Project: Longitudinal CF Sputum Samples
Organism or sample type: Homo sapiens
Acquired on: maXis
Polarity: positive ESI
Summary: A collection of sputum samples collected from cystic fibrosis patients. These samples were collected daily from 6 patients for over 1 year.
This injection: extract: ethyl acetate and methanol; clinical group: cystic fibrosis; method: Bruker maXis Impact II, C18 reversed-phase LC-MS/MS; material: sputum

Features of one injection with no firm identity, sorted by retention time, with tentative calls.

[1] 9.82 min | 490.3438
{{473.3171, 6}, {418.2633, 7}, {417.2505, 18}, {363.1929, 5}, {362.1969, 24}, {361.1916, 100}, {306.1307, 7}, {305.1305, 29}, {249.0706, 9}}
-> Ion formula probably C29H49NO3P+. A better scan would help confirm this. (p = 0.77).
Fragment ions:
m/z 361.1916 C21H30O3P+ (loss of C8H19N)
m/z 473.3171 C29H46O3P+ (loss of NH3)
Candidates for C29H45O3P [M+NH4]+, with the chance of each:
0.29 bis(2,4-ditert-butylphenyl) methyl phosphite, COP(Oc1ccc(C(C)(C)C)cc1C(C)(C)C)Oc1ccc(C(C)(C)C)cc1C(C)(C)C
0.08 CC(C)(C)c1ccc(OP(C)(=O)Oc2ccc(C(C)(C)C)cc2C(C)(C)C)c(C(C)(C)C)c1
0.63 not listed

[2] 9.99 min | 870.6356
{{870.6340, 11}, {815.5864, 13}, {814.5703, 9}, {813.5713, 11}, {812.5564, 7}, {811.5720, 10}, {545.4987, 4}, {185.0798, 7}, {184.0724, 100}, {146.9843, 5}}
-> Ion formula probably C52H89NO7P+. (p = 0.58).
Fragment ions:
m/z 146.9843 C4H4O4P+
m/z 185.0798 C9H13O4+
m/z 812.5564 C48H79NO7P+ (loss of C4H10)
m/z 814.5703 C48H81NO7P+ (loss of C4H8)
m/z 870.6340 C52H89NO7P+ precursor

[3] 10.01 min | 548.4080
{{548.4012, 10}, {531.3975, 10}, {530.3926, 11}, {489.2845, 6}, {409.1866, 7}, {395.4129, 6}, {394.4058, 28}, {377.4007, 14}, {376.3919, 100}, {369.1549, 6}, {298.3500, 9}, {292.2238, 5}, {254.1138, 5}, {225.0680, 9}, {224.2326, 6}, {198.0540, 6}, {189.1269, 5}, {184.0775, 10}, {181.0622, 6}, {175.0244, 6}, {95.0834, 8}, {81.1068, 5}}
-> Probably LPE O-24:2, C29H58NO6P, as [M+H]+. A better scan would help confirm this. (p = 0.71).
Fragment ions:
m/z 181.0622 C6H14O4P+
m/z 189.1269 C13H17O+
m/z 254.1138 C9H21NO5P+
m/z 376.3919 C26H50N+ (loss of C3H9O6P)
m/z 548.4012 C29H59NO6P+ precursor

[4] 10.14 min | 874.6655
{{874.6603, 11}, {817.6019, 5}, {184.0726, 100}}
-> A weak lead: PC O-44:7, C52H92NO7P, [M+H]+. A better scan would help confirm this. (p = 0.69)

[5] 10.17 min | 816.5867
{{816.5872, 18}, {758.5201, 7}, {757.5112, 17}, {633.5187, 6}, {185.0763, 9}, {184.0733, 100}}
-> Ion formula probably C46H84NNaO7P+. Likely class: Glycerophospholipids. (p = 0.85).
Fragment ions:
m/z 757.5112 C43H75NaO7P+ (loss of C3H9N)
m/z 816.5872 C46H84NNaO7P+ precursor

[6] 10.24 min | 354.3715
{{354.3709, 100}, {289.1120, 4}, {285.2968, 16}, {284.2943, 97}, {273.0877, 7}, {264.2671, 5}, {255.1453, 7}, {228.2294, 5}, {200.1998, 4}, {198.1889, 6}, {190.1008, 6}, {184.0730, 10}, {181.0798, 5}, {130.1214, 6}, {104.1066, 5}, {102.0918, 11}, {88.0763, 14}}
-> C23H48NO+; most likely C23H47NO as [M+H]+. No structure assigned. A better scan would help confirm this. (p = 0.89).
Fragment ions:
m/z 88.0763 C4H10NO+
m/z 102.0918 C5H12NO+
m/z 104.1066 C5H14NO+
m/z 130.1214 C7H16NO+
m/z 200.1998 C12H26NO+ (loss of C11H22)
m/z 284.2943 C18H38NO+ (loss of C5H10)
m/z 354.3709 C23H48NO+ precursor
Candidates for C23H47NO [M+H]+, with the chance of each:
0.09 N-(3-methylbutyl)octadecanamide, CCCCCCCCCCCCCCCCCC(=O)NCCC(C)C
0.08 amylamine-C18:0, CCCCCCCCCCCCCCCCCC(=O)NCCCCC
0.83 not listed

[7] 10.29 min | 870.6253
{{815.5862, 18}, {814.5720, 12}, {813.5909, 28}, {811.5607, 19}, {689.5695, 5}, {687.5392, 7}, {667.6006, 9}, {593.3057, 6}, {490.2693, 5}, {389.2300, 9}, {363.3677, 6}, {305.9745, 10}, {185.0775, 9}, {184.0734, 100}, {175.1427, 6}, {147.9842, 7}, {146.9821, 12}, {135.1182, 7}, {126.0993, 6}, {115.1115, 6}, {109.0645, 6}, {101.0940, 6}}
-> Low-mass fragments fit 115.1115 C7H15O+, 109.0645 C7H9O+. No confident formula. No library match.

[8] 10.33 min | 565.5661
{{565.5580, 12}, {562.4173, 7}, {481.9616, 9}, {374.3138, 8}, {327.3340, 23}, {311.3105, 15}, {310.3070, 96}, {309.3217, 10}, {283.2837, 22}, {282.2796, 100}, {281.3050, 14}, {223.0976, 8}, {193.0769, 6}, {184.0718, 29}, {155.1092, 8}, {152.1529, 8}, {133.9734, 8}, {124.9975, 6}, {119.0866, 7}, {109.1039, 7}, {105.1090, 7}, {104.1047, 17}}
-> Ion formula probably C36H73N2O2+. Much of the strong signal is not assigned to this ion.

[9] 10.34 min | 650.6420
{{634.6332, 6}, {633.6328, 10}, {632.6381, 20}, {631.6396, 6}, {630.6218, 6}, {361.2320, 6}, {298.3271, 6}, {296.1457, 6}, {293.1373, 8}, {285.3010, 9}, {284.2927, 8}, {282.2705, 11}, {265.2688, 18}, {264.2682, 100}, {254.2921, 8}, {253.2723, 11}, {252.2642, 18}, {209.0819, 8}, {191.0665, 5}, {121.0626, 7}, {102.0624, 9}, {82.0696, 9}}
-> Probably Cer 42:1;O2, C42H83NO3, as [M+H]+. (p = 0.74).
Fragment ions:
m/z 264.2682 C18H34N+

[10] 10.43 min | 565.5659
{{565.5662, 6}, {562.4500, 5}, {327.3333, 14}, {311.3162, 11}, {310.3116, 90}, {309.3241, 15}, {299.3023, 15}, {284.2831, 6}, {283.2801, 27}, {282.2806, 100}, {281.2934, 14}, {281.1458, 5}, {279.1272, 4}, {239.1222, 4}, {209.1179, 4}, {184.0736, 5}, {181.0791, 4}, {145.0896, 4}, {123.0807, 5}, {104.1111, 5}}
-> The ion is C36H73N2O2+. A better scan would help confirm this.

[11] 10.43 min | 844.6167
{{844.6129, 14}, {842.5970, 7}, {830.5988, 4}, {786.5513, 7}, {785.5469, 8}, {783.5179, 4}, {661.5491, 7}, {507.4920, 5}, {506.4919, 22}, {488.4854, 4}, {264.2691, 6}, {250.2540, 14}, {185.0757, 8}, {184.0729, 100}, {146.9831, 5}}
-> Ion formula probably C48H88NNaO7P+. (p = 0.89).
Fragment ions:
m/z 146.9831 C4H4O4P+
m/z 506.4919 C33H64NO2+
m/z 507.4920 C37H63+
m/z 830.5988 C47H86NNaO7P+ (loss of CH2)
m/z 844.6129 C48H88NNaO7P+ precursor

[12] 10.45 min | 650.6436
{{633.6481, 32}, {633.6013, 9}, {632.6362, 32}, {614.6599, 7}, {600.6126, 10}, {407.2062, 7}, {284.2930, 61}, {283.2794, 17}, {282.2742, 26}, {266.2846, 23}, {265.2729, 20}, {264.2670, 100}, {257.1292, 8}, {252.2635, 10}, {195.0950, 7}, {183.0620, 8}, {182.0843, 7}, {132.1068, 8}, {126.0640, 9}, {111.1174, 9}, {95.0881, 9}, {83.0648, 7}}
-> C42H84NO3+; most likely C42H83NO3 as [M+H]+. No structure assigned. (p = 0.80).
Fragment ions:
m/z 111.1174 C8H15+
m/z 264.2670 C18H34N+
m/z 266.2846 C18H36N+
m/z 284.2930 C18H38NO+

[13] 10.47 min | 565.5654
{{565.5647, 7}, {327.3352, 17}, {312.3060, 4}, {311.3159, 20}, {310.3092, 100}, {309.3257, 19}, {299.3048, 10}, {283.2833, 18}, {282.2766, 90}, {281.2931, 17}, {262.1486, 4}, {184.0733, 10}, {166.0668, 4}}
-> The ion is C36H73N2O2+. A better scan would help confirm this.

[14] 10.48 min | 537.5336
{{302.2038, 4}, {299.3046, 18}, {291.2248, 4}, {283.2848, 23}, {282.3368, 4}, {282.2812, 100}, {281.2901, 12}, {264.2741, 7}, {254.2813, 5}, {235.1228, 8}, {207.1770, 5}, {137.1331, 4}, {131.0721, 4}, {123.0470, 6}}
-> Ion formula probably C34H69N2O2+.

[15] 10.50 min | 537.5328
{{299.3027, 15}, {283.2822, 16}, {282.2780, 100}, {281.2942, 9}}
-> C34H69N2O2+; most likely C34H68N2O2 as [M+H]+. No structure assigned. A better scan would help confirm this. (p = 0.90).
Fragment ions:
m/z 281.2942 C18H37N2+
m/z 282.2780 C18H36NO+
Candidates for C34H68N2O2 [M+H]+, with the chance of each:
0.45 N-[2-(hexadecanoylamino)ethyl]hexadecanamide, CCCCCCCCCCCCCCCC(=O)NCCNC(=O)CCCCCCCCCCCCCCC
0.55 not listed

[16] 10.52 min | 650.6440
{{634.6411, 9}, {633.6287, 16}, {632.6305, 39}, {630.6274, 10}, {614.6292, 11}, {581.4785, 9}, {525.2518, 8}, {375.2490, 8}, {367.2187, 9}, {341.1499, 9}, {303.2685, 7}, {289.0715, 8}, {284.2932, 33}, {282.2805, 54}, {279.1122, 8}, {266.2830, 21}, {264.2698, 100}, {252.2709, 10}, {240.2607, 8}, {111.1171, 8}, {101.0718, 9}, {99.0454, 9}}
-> The ion is C42H84NO3+.

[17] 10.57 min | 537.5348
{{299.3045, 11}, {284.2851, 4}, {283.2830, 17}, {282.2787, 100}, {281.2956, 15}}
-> [M+H]+ of C34H68N2O2; a weak lead is N-[2-(hexadecanoylamino)ethyl]hexadecanamide, CCCCCCCCCCCCCCCC(=O)NCCNC(=O)CCCCCCCCCCCCCCC or something close to it. (p = 0.67).
Fragment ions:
m/z 282.2787 C18H36NO+
m/z 299.3045 C18H39N2O+
Candidates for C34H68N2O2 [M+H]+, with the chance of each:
0.67 N-[2-(hexadecanoylamino)ethyl]hexadecanamide, CCCCCCCCCCCCCCCC(=O)NCCNC(=O)CCCCCCCCCCCCCCC
0.33 not listed

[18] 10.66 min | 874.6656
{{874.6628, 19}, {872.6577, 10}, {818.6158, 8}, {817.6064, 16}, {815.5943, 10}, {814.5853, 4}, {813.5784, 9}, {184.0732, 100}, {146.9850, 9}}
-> Probably PC O-44:7, C52H92NO7P, as [M+H]+. A better scan would help confirm this. (p = 0.71).
Fragment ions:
m/z 815.5943 C49H84O7P+ (loss of C3H9N)
m/z 817.6064 C49H86O7P+ (loss of C3H7N)

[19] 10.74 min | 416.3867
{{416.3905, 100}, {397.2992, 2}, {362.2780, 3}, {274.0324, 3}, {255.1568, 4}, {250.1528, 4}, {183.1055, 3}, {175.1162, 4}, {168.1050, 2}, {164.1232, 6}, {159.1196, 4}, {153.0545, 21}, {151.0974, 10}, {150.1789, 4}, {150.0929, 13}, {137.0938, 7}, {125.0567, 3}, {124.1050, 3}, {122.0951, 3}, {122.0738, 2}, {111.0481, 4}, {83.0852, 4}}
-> Low-mass fragments fit 153.0545 C8H9O3+, 151.0974 C7H11N4+, 83.0852 C6H11+. No confident formula. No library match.

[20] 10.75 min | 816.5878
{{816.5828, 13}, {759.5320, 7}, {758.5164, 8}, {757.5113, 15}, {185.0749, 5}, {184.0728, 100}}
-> Ion formula probably C46H84NNaO7P+. (p = 0.85).
Fragment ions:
m/z 757.5113 C43H75NaO7P+ (loss of C3H9N)
m/z 816.5828 C46H84NNaO7P+ precursor

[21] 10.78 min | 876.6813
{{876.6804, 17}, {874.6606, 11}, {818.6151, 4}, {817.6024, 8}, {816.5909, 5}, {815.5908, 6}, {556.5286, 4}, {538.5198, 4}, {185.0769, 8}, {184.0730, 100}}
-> C52H95NO7P+; most likely C52H94NO7P as [M+H]+. No structure assigned. (p = 0.84).
Fragment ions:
m/z 538.5198 C34H68NO3+
m/z 556.5286 C34H70NO4+
m/z 876.6804 C52H95NO7P+ precursor

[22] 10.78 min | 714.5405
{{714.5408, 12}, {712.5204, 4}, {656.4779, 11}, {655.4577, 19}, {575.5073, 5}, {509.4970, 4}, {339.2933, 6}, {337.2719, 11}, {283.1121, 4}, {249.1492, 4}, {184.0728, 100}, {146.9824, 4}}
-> A weak lead: PC O-32:3, C40H76NO7P, [M+H]+. (p = 0.58).
Fragment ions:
m/z 337.2719 C21H37O3+
m/z 656.4779 C37H69O7P+•
m/z 714.5408 C40H77NO7P+ precursor
